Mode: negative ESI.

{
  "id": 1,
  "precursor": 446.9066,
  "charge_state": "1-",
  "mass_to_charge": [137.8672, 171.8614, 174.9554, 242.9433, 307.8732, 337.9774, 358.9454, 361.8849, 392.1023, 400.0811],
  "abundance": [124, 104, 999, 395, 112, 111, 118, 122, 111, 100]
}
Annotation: Likely inorganic or metal-containing ion. Retention 288 s. Collision energy 25.

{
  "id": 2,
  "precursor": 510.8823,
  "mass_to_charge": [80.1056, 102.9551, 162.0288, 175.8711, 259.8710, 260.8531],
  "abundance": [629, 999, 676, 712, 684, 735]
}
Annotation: Likely inorganic or metal-containing ion. Retention 289 s. Collision energy 25.

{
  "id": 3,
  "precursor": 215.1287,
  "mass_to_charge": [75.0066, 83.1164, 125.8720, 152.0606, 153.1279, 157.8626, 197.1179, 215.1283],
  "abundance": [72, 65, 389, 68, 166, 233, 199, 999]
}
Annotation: Likely formula C11H20O4 ([M-H]-, ion C11H19O4-). Retention 289 s. Collision energy 25.

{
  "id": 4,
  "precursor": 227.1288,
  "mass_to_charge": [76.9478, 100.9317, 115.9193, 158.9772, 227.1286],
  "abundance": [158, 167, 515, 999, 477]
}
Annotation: Likely inorganic or metal-containing ion. Retention 289 s. Collision energy 25.

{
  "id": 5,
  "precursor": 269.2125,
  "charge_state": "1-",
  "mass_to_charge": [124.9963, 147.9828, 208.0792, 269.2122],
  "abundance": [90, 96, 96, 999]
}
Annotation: Best ion formula, uncertain: C16H29O3-. A better scan would help confirm this. Retention 290 s. Collision energy 25.

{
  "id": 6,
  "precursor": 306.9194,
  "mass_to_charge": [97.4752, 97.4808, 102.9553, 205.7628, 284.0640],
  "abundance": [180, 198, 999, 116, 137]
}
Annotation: Likely salt cluster ion: C4H4O8ClNa4-. A better scan would help confirm this. Retention 291 s. Collision energy 25.

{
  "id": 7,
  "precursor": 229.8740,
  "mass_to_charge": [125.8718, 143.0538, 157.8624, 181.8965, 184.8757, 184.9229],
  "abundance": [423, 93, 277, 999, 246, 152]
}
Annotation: Likely inorganic or metal-containing ion. Retention 291 s. Collision energy 25.

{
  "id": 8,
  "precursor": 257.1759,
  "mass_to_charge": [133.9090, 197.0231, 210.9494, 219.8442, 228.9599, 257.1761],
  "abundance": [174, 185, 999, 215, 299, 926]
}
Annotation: Best ion formula, uncertain: C14H25O4-. A better scan would help confirm this. Some main peaks are unassigned, so the spectrum may be mixed. The spectrum may be mixed. Retention 291 s. Collision energy 25.

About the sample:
Source: Homo sapiens
Instrument: Thermo Q Exactive Orbitrap
Sample metadata: blank or medium control
Sample metadata: medium: DMEM with 10% fetal bovine serum; genotype: control shRNA (shNC); extract: methanol-chloroform lipid extraction; strain: RCC4; material: renal cancer cells; method: negative ion mode
Study: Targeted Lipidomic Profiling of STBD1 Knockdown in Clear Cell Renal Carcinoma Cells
